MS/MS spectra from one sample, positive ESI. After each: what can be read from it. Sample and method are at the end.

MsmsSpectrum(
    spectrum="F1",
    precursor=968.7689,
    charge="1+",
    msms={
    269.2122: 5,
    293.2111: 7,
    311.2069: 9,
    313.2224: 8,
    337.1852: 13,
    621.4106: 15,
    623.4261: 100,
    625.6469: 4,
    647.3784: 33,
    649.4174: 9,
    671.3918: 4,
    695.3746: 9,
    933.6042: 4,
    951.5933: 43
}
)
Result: Tentative composition C63H102NO6+. RT 1318 s.
Peak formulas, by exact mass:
- 269.2122 C16H29O3+
- 293.2111 C18H29O3+
- 621.4106 C39H57O6+
- 623.4261 C39H59O6+
- 625.6469 C41H85O3+

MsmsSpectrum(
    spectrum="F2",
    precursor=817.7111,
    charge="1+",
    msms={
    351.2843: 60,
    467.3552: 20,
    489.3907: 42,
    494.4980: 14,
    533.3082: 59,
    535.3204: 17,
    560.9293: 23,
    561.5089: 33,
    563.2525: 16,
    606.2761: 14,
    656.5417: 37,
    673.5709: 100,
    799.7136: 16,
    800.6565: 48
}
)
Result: Tentative composition C51H94NO6+. What was isolated is the M+1 isotope of that ion. RT 1289 s.

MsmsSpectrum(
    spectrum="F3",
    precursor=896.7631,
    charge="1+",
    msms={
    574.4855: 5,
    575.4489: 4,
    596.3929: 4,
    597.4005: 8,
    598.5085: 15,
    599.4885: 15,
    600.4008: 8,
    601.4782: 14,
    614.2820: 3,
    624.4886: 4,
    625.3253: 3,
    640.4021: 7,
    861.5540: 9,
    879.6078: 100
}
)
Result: Tentative composition C57H102NO6+. A better scan would help confirm this. Some main peaks are unassigned, so the spectrum may be mixed. RT 1337 s.

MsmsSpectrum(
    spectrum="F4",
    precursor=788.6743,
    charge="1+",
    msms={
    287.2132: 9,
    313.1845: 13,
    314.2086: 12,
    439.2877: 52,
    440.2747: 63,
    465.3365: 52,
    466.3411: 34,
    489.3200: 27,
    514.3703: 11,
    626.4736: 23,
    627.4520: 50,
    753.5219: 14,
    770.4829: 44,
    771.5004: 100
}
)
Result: Tentative composition C49H90NO6+. A better scan would help confirm this. Some main peaks are unassigned, so the spectrum may be mixed. RT 1262 s.

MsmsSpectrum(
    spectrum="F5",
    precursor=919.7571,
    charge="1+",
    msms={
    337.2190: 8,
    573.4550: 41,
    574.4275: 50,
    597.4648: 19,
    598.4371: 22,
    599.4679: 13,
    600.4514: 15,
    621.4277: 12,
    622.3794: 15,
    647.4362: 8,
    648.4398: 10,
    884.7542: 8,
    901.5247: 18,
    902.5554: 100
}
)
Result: Tentative composition C59H100NO6+. What was isolated is the M+1 isotope of that ion. RT 1317 s.

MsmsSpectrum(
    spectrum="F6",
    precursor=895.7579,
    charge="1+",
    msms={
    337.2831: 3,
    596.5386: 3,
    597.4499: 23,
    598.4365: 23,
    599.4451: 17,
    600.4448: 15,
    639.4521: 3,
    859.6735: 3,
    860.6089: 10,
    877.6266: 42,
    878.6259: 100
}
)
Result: Tentative composition C57H100NO6+. What was isolated is the M+1 isotope of that ion. RT 1330 s.

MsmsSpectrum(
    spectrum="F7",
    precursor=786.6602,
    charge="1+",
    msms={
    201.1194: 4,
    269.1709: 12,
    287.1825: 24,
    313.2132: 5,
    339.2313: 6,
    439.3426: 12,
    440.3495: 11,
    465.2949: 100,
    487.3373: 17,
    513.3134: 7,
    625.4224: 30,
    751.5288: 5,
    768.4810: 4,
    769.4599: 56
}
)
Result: Tentative composition C49H88NO6+. A better scan would help confirm this. Some main peaks are unassigned, so the spectrum may be mixed. RT 1225 s.

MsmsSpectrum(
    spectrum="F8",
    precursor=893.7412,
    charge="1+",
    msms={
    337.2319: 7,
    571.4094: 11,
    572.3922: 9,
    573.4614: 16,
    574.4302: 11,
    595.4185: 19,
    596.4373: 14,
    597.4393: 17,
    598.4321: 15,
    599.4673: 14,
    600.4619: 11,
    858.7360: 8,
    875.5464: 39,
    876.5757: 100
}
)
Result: Tentative composition C57H98NO6+. What was isolated is the M+1 isotope of that ion. RT 1302 s.

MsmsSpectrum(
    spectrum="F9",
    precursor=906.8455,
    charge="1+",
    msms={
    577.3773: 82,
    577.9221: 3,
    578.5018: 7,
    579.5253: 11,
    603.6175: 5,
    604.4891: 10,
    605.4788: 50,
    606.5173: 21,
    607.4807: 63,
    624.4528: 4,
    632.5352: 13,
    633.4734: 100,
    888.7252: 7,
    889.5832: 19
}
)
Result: Tentative composition C57H112NO6+. Some main peaks are unassigned, so the spectrum may be mixed. RT 1267 s.

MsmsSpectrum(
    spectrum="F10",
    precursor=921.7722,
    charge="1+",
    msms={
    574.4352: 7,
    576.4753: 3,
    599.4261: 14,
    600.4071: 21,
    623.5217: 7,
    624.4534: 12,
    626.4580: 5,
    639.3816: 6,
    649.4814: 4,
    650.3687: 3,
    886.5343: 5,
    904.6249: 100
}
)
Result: Tentative composition C59H102NO6+. What was isolated is the M+1 isotope of that ion. RT 1342 s.

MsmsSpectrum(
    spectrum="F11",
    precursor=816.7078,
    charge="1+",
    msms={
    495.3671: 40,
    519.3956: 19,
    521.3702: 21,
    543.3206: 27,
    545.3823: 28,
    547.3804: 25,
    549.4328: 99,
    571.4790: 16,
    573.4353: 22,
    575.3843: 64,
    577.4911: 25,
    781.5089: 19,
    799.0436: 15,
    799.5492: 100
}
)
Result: Tentative composition C51H94NO6+. Some main peaks are unassigned, so the spectrum may be mixed. RT 1343 s.

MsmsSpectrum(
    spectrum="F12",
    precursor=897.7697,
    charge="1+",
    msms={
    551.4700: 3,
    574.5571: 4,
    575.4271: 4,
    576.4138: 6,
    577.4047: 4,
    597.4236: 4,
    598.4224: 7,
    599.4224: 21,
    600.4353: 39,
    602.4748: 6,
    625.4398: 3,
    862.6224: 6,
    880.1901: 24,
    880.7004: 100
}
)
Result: Tentative composition C57H102NO6+. What was isolated is the M+1 isotope of that ion. RT 1365 s.

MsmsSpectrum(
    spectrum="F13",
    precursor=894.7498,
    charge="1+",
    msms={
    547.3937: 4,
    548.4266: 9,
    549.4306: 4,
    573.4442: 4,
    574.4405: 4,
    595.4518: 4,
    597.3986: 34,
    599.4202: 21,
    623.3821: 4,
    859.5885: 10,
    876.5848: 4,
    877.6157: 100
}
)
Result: Tentative composition C57H100NO6+. A better scan would help confirm this. Some main peaks are unassigned, so the spectrum may be mixed. RT 1324 s.

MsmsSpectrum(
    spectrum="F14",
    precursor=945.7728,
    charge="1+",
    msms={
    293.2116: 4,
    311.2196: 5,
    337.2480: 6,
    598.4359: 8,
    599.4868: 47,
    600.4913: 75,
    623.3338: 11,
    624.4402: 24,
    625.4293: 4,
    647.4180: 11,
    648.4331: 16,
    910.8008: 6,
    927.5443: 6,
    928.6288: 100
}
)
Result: Tentative composition C61H102NO6+. What was isolated is the M+1 isotope of that ion. RT 1328 s.

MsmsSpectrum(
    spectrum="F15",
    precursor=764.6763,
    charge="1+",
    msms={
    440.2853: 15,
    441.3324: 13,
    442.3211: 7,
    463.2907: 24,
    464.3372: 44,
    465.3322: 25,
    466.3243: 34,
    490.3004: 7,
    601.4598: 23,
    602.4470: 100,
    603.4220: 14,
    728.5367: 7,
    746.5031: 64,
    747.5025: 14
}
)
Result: Tentative composition C47H90NO6+. A better scan would help confirm this. Some main peaks are unassigned, so the spectrum may be mixed. RT 1242 s.

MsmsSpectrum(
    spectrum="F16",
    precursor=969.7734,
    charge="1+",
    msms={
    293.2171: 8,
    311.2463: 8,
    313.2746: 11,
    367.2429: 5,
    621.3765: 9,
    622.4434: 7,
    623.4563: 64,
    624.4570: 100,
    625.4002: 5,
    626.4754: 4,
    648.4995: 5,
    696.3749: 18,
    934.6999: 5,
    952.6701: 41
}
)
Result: Tentative composition C63H102NO6+. What was isolated is the M+1 isotope of that ion. RT 1329 s.

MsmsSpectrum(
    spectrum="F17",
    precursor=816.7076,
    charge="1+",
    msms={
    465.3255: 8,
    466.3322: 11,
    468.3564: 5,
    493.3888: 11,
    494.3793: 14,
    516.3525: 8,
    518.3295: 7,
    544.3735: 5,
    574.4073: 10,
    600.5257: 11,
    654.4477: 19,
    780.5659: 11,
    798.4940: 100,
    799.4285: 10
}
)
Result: Tentative composition C51H94NO6+. A better scan would help confirm this. Some main peaks are unassigned, so the spectrum may be mixed. RT 1280 s.

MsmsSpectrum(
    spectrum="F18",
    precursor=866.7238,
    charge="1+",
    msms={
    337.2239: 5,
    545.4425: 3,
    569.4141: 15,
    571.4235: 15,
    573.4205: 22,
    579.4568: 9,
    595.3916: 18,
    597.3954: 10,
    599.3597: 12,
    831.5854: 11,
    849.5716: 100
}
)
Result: Tentative composition C55H96NO6+. Some main peaks are unassigned, so the spectrum may be mixed. RT 1291 s.

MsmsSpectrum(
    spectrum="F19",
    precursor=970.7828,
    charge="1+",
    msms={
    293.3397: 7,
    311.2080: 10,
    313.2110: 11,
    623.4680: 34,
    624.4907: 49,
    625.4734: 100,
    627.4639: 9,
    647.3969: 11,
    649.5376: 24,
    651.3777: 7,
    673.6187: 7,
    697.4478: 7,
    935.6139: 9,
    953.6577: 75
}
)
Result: Tentative composition C63H104NO6+. RT 1337 s.
Peak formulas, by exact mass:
- 623.4680 C40H63O5+
- 627.4639 C39H63O6+
- 673.6187 C44H81O4+

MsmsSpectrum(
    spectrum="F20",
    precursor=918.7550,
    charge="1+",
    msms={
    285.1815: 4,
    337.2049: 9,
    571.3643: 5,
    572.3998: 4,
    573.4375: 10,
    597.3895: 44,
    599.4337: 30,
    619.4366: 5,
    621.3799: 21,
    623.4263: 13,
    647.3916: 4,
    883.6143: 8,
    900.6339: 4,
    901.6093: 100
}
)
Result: Tentative composition C59H100NO6+. Some main peaks are unassigned, so the spectrum may be mixed. RT 1308 s.

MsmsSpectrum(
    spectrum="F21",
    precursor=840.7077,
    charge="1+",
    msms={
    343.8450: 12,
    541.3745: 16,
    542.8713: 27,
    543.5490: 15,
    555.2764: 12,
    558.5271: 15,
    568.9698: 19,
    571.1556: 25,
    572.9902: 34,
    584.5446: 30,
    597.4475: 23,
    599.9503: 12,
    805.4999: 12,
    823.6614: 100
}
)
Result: Tentative composition C53H94NO6+. A better scan would help confirm this. RT 1273 s.

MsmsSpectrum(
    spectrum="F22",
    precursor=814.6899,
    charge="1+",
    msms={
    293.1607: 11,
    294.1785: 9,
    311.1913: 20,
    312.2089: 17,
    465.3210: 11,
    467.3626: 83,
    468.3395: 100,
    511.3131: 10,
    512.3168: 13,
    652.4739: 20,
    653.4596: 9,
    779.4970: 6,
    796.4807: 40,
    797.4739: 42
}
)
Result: Tentative composition C51H92NO6+. A better scan would help confirm this. Some main peaks are unassigned, so the spectrum may be mixed. RT 1276 s.

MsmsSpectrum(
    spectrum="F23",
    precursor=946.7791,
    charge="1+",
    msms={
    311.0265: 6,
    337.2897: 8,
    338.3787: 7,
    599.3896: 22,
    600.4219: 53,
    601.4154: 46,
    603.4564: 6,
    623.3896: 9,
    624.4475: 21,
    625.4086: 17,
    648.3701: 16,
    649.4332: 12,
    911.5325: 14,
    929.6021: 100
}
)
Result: Tentative composition C61H104NO6+. A better scan would help confirm this. Some main peaks are unassigned, so the spectrum may be mixed. RT 1332 s.

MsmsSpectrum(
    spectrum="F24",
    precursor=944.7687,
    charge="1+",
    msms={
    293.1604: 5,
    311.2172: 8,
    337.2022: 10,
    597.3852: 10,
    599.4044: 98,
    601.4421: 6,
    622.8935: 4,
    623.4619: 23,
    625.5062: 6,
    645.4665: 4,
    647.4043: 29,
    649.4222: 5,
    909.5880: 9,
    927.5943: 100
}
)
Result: Tentative composition C61H102NO6+. A better scan would help confirm this. Some main peaks are unassigned, so the spectrum may be mixed. RT 1325 s.

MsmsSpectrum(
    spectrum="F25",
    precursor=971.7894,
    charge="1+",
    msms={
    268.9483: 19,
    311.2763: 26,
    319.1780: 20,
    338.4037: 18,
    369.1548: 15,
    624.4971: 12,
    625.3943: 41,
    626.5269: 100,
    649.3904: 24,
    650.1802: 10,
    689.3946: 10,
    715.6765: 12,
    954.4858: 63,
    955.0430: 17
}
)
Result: Tentative composition C63H104NO6+. What was isolated is the M+1 isotope of that ion. RT 1343 s.

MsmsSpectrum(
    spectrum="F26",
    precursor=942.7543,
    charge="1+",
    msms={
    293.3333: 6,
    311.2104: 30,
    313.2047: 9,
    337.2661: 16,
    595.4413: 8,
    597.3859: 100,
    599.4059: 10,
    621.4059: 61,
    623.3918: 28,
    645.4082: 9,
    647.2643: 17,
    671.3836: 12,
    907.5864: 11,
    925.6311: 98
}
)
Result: Tentative composition C61H100NO6+. A better scan would help confirm this. Some main peaks are unassigned, so the spectrum may be mixed. RT 1303 s.

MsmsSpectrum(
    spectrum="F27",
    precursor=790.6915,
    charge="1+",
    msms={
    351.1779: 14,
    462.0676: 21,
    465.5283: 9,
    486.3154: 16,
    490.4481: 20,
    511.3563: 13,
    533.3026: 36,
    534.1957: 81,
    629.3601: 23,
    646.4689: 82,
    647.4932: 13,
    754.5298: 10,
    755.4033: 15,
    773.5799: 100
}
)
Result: Tentative composition C49H92NO6+. A better scan would help confirm this. Some main peaks are unassigned, so the spectrum may be mixed. RT 1256 s.

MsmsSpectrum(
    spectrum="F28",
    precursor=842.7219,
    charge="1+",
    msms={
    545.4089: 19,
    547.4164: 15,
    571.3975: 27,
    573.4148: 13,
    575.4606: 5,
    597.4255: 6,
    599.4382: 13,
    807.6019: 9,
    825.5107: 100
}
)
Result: Tentative composition C51H97NNaO6+. Another ion of the same compound would help confirm this. Some main peaks are unassigned, so the spectrum may be mixed. RT 1320 s.

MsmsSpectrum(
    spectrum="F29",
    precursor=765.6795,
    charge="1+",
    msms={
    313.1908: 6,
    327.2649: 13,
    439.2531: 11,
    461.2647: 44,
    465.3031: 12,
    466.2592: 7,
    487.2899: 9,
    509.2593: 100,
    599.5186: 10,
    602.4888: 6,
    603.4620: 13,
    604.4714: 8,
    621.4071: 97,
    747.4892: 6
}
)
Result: Tentative composition C47H90NO6+. What was isolated is the M+1 isotope of that ion. RT 1249 s.

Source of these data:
Species: Mus musculus
Acquired on: LTQ-FT Thermo Scientific
Study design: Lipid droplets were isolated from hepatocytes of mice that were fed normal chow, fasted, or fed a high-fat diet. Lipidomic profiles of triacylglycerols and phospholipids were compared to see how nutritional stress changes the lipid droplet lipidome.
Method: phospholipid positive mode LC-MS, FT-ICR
Treatment: fed high-fat diet
Genotype: wild type
Material: hepatocyte lipid droplets
Data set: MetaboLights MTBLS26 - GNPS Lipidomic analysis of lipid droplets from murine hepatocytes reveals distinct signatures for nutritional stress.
Tags: murine
